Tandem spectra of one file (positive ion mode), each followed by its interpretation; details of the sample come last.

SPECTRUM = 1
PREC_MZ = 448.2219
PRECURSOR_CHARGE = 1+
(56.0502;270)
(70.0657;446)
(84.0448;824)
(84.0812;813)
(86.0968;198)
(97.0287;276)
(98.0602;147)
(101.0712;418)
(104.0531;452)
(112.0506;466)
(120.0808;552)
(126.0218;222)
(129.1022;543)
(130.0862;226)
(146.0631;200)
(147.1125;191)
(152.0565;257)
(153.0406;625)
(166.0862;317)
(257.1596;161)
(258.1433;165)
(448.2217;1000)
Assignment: Ion C18H34N5O6S+, likely [M+H]+ of C18H33N5O6S; structure open. Elutes at 0.6 min.
Peaks:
- m/z 448.2217 C18H34N5O6S+ precursor
- m/z 166.0862 C9H12NO2+
- m/z 147.1125 C6H15N2O2+
- m/z 146.0631 C6H12NOS+
- m/z 130.0862 C6H12NO2+
- m/z 129.1022 C6H13N2O+
- m/z 126.0218 C2H8NO3S+
- m/z 120.0808 C8H10N+
- m/z 112.0506 C4H6N3O+
- m/z 104.0531 C4H10NS+
- m/z 101.0712 C4H9N2O+
- m/z 98.0602 C5H8NO+
- m/z 97.0287 C5H5O2+
- m/z 86.0968 C5H12N+
- m/z 84.0812 C5H10N+
- m/z 84.0448 C4H6NO+
- m/z 70.0657 C4H8N+
- m/z 56.0502 C3H6N+
Candidates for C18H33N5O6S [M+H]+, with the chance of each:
- 0.19 CSCCC(NC(C)=O)C(=O)NC(CCC(N)=O)C(=O)NC(CCCCN)C(=O)O (in silico)
- 0.81 none of these

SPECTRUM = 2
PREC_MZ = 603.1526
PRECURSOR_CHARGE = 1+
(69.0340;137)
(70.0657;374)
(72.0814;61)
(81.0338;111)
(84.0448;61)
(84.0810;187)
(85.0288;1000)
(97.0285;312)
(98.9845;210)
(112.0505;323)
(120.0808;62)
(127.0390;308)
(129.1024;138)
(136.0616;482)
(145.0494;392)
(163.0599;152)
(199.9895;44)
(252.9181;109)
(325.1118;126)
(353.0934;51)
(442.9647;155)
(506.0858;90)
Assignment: Fragments with one fitting formula: 120.0808 C8H10N+, 112.0505 C4H6N3O+, 85.0288 C4H5O2+, 84.0810 C5H10N+, 84.0448 C4H6NO+, 81.0338 C5H5O+, 72.0814 C4H10N+, 70.0657 C4H8N+, 69.0340 C4H5O+. No formula scored well. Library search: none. Elutes at 0.6 min.

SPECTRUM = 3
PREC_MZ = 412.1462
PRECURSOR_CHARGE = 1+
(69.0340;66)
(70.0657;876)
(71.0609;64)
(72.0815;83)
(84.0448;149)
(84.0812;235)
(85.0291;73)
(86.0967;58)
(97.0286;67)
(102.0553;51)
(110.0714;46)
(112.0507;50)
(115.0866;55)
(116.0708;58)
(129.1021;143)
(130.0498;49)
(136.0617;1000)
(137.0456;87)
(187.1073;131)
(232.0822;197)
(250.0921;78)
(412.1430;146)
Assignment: Fragments with one fitting formula: 116.0708 C5H10NO2+, 115.0866 C5H11N2O+, 112.0507 C4H6N3O+, 102.0553 C4H8NO2+, 97.0286 C5H5O2+, 86.0967 C5H12N+, 85.0291 C4H5O2+, 84.0812 C5H10N+, 84.0448 C4H6NO+, 72.0815 C4H10N+, 71.0609 C3H7N2+, 70.0657 C4H8N+, 69.0340 C4H5O+. Formula candidates: C16H22N5O8+, score 0.27. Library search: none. Elutes at 0.8 min.

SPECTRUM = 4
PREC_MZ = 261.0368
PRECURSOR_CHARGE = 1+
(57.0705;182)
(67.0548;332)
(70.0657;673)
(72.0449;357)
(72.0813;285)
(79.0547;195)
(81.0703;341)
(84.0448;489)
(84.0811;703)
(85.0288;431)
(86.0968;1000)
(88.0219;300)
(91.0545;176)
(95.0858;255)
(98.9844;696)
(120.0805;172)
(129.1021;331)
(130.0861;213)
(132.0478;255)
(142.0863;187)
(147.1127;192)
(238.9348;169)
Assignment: Losses from the precursor: C6H10O5 to 98.9844. Fragments with one fitting formula: 91.0545 C7H7+, 85.0288 C4H5O2+, 84.0811 C5H10N+, 84.0448 C4H6NO+, 79.0547 C6H7+, 72.0449 C3H6NO+, 67.0548 C5H7+, 57.0705 C4H9+. No formula scored well. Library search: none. Elutes at 0.9 min.

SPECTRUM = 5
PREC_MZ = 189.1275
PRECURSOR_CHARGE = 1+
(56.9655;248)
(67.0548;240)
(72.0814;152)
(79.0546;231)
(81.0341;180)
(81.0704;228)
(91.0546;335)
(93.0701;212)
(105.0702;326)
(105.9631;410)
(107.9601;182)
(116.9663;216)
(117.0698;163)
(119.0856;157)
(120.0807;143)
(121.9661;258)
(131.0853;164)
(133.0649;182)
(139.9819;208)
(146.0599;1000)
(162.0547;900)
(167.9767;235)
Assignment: Losses from the precursor: C4H8 to 133.0649. Fragments with one fitting formula: 131.0853 C10H11+, 120.0807 C8H10N+, 119.0856 C9H11+, 117.0698 C9H9+, 105.0702 C8H9+, 93.0701 C7H9+, 91.0546 C7H7+, 81.0704 C6H9+, 81.0341 C5H5O+, 79.0546 C6H7+, 67.0548 C5H7+. No formula scored well. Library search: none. Elutes at 2.0 min.

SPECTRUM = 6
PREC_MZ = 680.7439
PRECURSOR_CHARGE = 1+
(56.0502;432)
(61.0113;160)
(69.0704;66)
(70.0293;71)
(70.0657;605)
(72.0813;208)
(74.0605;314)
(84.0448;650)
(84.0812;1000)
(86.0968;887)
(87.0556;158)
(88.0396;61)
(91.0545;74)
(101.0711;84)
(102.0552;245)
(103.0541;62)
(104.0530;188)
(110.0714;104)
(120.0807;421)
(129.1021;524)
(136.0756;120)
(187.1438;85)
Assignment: Fragments with one fitting formula: 120.0807 C8H10N+, 110.0714 C5H8N3+, 103.0541 C8H7+, 102.0552 C4H8NO2+, 101.0711 C4H9N2O+, 91.0545 C7H7+, 88.0396 C3H6NO2+, 87.0556 C3H7N2O+, 86.0968 C5H12N+, 84.0812 C5H10N+, 84.0448 C4H6NO+, 74.0605 C3H8NO+, 72.0813 C4H10N+, 70.0657 C4H8N+, 70.0293 C3H4NO+, 69.0704 C5H9+, 56.0502 C3H6N+. No formula scored well. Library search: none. Elutes at 2.4 min.

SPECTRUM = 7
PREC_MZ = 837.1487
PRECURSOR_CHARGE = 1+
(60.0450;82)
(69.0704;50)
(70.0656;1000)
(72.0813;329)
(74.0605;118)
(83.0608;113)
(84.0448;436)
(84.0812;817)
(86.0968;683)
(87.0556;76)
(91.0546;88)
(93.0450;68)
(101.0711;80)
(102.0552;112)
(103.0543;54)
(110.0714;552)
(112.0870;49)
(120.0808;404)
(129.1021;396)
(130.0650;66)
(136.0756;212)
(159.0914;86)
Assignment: Fragments with one fitting formula: 159.0914 C10H11N2+, 130.0650 C9H8N+, 120.0808 C8H10N+, 110.0714 C5H8N3+, 103.0543 C8H7+, 102.0552 C4H8NO2+, 101.0711 C4H9N2O+, 93.0450 C5H5N2+, 91.0546 C7H7+, 87.0556 C3H7N2O+, 86.0968 C5H12N+, 84.0812 C5H10N+, 84.0448 C4H6NO+, 83.0608 C4H7N2+, 74.0605 C3H8NO+, 72.0813 C4H10N+, 70.0656 C4H8N+, 69.0704 C5H9+, 60.0450 C2H6NO+. No formula scored well. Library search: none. Elutes at 2.4 min.

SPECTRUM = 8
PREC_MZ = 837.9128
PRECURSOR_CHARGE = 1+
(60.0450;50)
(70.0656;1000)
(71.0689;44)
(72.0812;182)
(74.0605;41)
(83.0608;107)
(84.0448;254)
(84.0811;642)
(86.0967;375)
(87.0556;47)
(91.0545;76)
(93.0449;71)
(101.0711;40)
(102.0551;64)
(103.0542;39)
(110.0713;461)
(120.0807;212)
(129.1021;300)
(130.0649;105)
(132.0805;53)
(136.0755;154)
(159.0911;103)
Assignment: Fragments with one fitting formula: 159.0911 C10H11N2+, 132.0805 C9H10N+, 130.0649 C9H8N+, 120.0807 C8H10N+, 110.0713 C5H8N3+, 102.0551 C4H8NO2+, 93.0449 C5H5N2+, 91.0545 C7H7+, 86.0967 C5H12N+, 84.0811 C5H10N+, 84.0448 C4H6NO+, 83.0608 C4H7N2+, 72.0812 C4H10N+, 70.0656 C4H8N+, 60.0450 C2H6NO+. No formula scored well. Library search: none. Elutes at 2.4 min.

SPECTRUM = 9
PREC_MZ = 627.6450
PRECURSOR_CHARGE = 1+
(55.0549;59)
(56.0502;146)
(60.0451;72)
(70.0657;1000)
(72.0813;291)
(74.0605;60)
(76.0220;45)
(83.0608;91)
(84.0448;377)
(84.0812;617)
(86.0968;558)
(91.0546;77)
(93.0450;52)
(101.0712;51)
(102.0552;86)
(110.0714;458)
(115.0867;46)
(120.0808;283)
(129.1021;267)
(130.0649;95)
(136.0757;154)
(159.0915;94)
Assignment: Fragments with one fitting formula: 159.0915 C10H11N2+, 130.0649 C9H8N+, 120.0808 C8H10N+, 110.0714 C5H8N3+, 102.0552 C4H8NO2+, 101.0712 C4H9N2O+, 93.0450 C5H5N2+, 91.0546 C7H7+, 86.0968 C5H12N+, 84.0812 C5H10N+, 84.0448 C4H6NO+, 83.0608 C4H7N2+, 74.0605 C3H8NO+, 72.0813 C4H10N+, 70.0657 C4H8N+, 60.0451 C2H6NO+, 56.0502 C3H6N+, 55.0549 C4H7+. No formula scored well. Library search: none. Elutes at 2.5 min.

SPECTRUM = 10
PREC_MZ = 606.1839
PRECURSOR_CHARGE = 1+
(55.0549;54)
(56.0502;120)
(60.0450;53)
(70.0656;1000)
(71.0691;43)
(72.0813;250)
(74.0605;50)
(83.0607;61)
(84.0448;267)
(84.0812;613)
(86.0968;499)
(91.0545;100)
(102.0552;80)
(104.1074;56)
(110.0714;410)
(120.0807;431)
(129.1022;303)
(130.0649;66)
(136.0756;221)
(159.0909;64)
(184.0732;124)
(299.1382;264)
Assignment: Fragments with one fitting formula: 130.0649 C9H8N+, 120.0807 C8H10N+, 110.0714 C5H8N3+, 104.1074 C5H14NO+, 102.0552 C4H8NO2+, 91.0545 C7H7+, 86.0968 C5H12N+, 84.0812 C5H10N+, 84.0448 C4H6NO+, 83.0607 C4H7N2+, 74.0605 C3H8NO+, 72.0813 C4H10N+, 70.0656 C4H8N+, 60.0450 C2H6NO+, 56.0502 C3H6N+, 55.0549 C4H7+. No formula scored well. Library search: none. Elutes at 2.5 min.

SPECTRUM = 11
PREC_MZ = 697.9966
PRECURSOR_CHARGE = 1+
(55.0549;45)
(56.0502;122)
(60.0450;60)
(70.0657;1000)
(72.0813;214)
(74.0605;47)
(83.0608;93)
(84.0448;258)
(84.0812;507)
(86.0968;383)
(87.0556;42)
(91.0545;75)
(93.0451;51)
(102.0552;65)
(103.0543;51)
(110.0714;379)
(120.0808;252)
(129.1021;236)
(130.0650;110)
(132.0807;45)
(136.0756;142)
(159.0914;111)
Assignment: Fragments with one fitting formula: 159.0914 C10H11N2+, 130.0650 C9H8N+, 120.0808 C8H10N+, 110.0714 C5H8N3+, 103.0543 C8H7+, 102.0552 C4H8NO2+, 93.0451 C5H5N2+, 91.0545 C7H7+, 86.0968 C5H12N+, 84.0812 C5H10N+, 84.0448 C4H6NO+, 83.0608 C4H7N2+, 72.0813 C4H10N+, 70.0657 C4H8N+, 60.0450 C2H6NO+, 56.0502 C3H6N+. No formula scored well. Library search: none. Elutes at 2.5 min.

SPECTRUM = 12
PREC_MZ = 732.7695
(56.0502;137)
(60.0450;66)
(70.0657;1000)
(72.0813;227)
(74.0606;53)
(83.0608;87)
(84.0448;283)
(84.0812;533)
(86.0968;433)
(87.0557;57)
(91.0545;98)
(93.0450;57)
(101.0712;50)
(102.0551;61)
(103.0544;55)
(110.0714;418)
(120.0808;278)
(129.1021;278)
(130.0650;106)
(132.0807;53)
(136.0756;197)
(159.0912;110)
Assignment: Fragments with one fitting formula: 159.0912 C10H11N2+, 132.0807 C9H10N+, 130.0650 C9H8N+, 120.0808 C8H10N+, 110.0714 C5H8N3+, 103.0544 C8H7+, 102.0551 C4H8NO2+, 101.0712 C4H9N2O+, 93.0450 C5H5N2+, 91.0545 C7H7+, 87.0557 C3H7N2O+, 86.0968 C5H12N+, 84.0812 C5H10N+, 84.0448 C4H6NO+, 83.0608 C4H7N2+, 74.0606 C3H8NO+, 72.0813 C4H10N+, 70.0657 C4H8N+, 60.0450 C2H6NO+, 56.0502 C3H6N+. Formula candidates: C48H98N3O+, score 0.20. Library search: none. Elutes at 2.5 min.

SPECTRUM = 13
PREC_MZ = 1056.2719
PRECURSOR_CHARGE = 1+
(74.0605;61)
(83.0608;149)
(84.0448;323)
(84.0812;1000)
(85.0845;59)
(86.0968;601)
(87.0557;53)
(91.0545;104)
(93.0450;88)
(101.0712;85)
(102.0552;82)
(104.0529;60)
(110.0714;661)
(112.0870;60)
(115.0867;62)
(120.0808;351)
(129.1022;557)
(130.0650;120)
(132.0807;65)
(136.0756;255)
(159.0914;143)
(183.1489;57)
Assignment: Fragments with one fitting formula: 159.0914 C10H11N2+, 132.0807 C9H10N+, 130.0650 C9H8N+, 120.0808 C8H10N+, 115.0867 C5H11N2O+, 112.0870 C5H10N3+, 110.0714 C5H8N3+, 102.0552 C4H8NO2+, 101.0712 C4H9N2O+, 93.0450 C5H5N2+, 91.0545 C7H7+, 87.0557 C3H7N2O+, 86.0968 C5H12N+, 84.0812 C5H10N+, 84.0448 C4H6NO+, 83.0608 C4H7N2+, 74.0605 C3H8NO+. No formula scored well. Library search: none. Elutes at 2.5 min.

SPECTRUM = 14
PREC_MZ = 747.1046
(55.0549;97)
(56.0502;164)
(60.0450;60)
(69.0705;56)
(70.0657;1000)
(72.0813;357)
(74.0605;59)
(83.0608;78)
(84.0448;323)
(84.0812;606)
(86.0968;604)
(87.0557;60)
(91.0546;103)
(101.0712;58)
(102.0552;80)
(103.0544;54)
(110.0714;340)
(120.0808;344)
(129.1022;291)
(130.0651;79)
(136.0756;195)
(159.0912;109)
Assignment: Fragments with one fitting formula: 159.0912 C10H11N2+, 130.0651 C9H8N+, 120.0808 C8H10N+, 110.0714 C5H8N3+, 103.0544 C8H7+, 102.0552 C4H8NO2+, 101.0712 C4H9N2O+, 91.0546 C7H7+, 87.0557 C3H7N2O+, 86.0968 C5H12N+, 84.0812 C5H10N+, 84.0448 C4H6NO+, 83.0608 C4H7N2+, 74.0605 C3H8NO+, 72.0813 C4H10N+, 70.0657 C4H8N+, 69.0705 C5H9+, 60.0450 C2H6NO+, 56.0502 C3H6N+, 55.0549 C4H7+. No formula scored well. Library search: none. Elutes at 2.5 min.

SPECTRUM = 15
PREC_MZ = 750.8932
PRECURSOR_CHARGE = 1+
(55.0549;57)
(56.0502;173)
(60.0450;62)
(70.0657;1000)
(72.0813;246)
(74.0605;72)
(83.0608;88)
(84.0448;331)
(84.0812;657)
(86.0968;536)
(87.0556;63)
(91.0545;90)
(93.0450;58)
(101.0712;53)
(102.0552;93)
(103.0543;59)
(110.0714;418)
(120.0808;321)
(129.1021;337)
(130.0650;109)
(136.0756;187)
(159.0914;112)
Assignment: Fragments with one fitting formula: 159.0914 C10H11N2+, 130.0650 C9H8N+, 120.0808 C8H10N+, 110.0714 C5H8N3+, 103.0543 C8H7+, 102.0552 C4H8NO2+, 101.0712 C4H9N2O+, 93.0450 C5H5N2+, 91.0545 C7H7+, 87.0556 C3H7N2O+, 86.0968 C5H12N+, 84.0812 C5H10N+, 84.0448 C4H6NO+, 83.0608 C4H7N2+, 74.0605 C3H8NO+, 72.0813 C4H10N+, 70.0657 C4H8N+, 60.0450 C2H6NO+, 56.0502 C3H6N+, 55.0549 C4H7+. No formula scored well. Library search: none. Elutes at 2.5 min.

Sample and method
Organism or sample type: Mus musculus
Instrument: Q Exactive Plus
Run details: time: 17 days after infection; method: C8 column, positive mode, Q Exactive Plus; health: healthy; treatment: uninfected, no treatment; material: liver; strain: C3H/HeJ
Title: carnitine treatment, acute stage Chagas disease, liver and oesophagus, positive mode
Keywords: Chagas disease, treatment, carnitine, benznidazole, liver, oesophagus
